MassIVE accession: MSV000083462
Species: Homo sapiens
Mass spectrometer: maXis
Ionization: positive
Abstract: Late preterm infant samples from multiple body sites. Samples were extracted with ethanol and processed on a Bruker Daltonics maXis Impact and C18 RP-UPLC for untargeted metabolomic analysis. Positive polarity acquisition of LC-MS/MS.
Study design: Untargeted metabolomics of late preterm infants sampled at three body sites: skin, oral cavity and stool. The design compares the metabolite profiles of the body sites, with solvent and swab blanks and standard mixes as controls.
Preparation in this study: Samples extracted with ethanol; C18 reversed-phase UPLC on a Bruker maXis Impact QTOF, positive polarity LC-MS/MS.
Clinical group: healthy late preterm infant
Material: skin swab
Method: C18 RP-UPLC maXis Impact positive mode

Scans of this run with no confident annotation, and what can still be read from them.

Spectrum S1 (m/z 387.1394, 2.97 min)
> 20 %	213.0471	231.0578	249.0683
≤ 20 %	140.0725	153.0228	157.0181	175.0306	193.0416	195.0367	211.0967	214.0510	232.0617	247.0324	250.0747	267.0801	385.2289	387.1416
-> Reads as metal adduct ion.

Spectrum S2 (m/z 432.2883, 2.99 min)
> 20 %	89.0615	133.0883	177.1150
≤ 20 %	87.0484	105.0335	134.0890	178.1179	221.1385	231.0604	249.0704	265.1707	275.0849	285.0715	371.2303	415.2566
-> Tentative composition C24H38N3O4+. This scan alone may not settle the call.
Peak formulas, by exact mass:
m/z 415.2566 C24H35N2O4+
m/z 371.2303 C22H31N2O3+
m/z 105.0335 C7H5O+

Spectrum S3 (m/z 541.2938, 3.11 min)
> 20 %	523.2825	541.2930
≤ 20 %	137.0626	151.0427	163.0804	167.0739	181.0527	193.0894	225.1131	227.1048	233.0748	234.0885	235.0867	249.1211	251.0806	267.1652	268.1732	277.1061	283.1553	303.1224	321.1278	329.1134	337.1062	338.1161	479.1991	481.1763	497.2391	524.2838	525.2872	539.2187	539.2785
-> Precursor loses H2O to 523.2825. Ranked ion formulas (unconfirmed): C30H41N2O7+ 0.36; C28H42N2NaO7+ 0.26. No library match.

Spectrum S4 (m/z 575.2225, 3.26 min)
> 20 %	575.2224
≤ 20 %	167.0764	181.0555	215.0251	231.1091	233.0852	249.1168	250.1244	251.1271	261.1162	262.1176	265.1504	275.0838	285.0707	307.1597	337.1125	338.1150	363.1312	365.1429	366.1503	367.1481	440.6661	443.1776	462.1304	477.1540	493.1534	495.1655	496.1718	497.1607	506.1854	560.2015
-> Tentative composition C31H36NaO9+. This scan alone may not settle the call.

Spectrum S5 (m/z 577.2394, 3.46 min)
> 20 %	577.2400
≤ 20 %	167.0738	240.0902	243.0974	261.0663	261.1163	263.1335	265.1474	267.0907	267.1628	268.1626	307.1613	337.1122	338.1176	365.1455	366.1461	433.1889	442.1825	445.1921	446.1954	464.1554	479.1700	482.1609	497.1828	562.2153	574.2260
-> Ranked ion formulas (unconfirmed): C27H37N4O8S+ 0.19; C28H38ClN4O7+ 0.10. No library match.

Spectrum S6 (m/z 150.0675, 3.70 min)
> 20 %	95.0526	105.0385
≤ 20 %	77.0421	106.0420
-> Ion C7H8N3O+, likely [M+H]+ of C7H7N3O; structure open. Some main peaks are unassigned, so the spectrum may be mixed.

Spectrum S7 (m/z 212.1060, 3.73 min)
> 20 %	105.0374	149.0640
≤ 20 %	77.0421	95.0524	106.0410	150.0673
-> Ranked ion formulas (unconfirmed): C6H18N3O3S+ 0.43. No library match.

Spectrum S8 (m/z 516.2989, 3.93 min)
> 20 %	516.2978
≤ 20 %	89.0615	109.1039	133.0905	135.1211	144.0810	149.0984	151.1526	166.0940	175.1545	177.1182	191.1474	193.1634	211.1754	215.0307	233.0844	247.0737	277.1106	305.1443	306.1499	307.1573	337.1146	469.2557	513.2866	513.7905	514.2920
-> Tentatively Taurocholic acid, CC(CCC(=O)NCCS(=O)(=O)O)C1CCC2C3C(O)CC4CC(O)CCC4(C)C3CC(O)C12C or a related isomer (C26H45NO7S, [M+H]+). This scan alone may not settle the call.
Peak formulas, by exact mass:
m/z 305.1443 C14H25O5S+
m/z 247.0737 C17H11O2+
m/z 233.0844 C10H17O4S+
m/z 191.1474 C10H23OS+
m/z 149.0984 C7H17OS+
m/z 144.0810 C10H10N+
